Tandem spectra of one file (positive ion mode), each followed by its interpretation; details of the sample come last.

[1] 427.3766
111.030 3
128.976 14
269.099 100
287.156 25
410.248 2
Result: Composition C26H51O4+; not identified further. This scan alone may not settle the call. Some main peaks are unassigned, so the spectrum may be mixed. Elutes at 0.4 min.

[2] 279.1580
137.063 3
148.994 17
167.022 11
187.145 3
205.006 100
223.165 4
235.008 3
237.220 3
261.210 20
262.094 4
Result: Composition C16H23O4+; not identified further. This scan alone may not settle the call. Some main peaks are unassigned, so the spectrum may be mixed. Elutes at 0.4 min.

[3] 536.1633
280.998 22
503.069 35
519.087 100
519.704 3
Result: Reads as siloxane background ion. This scan alone may not settle the call. Elutes at 0.4 min.

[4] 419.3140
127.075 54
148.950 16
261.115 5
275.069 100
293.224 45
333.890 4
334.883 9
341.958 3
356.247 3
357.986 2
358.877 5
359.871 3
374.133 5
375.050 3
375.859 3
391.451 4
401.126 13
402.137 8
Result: Ion formula probably C26H43O4+. Some main peaks are unassigned, so the spectrum may be mixed. Elutes at 0.5 min.

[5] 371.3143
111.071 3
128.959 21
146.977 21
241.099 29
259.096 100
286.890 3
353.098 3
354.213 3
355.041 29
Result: Composition C22H43O4+; not identified further. This scan alone may not settle the call. Some main peaks are unassigned, so the spectrum may be mixed. Elutes at 0.5 min.

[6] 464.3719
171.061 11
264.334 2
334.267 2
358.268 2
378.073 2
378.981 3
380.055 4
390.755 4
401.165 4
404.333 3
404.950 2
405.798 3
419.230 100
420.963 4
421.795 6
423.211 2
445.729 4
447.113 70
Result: Composition C28H50NO4+; not identified further. This scan alone may not settle the call. Some main peaks are unassigned, so the spectrum may be mixed. Elutes at 0.6 min.

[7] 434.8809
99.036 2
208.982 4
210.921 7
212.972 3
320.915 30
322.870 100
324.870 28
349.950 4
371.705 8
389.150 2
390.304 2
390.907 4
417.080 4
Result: Reads as inorganic or metal-containing ion. Elutes at 0.7 min.

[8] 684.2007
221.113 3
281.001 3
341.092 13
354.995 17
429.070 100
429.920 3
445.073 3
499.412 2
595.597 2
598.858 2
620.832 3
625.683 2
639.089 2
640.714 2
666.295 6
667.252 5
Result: Reads as siloxane background ion. This scan alone may not settle the call. Elutes at 0.7 min.

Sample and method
Organism: Mus musculus
Instrument: LTQ Orbitrap Velos
Method: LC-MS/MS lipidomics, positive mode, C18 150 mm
Time: 4 days
Strain: C57BL/6J
Extract: MPLEx chloroform/methanol, lipid phase
Material: brain cortex
Treatment: wild-type West Nile virus
Data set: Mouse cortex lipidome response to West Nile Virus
Keywords: omics, lipidomics, WNV
MassIVE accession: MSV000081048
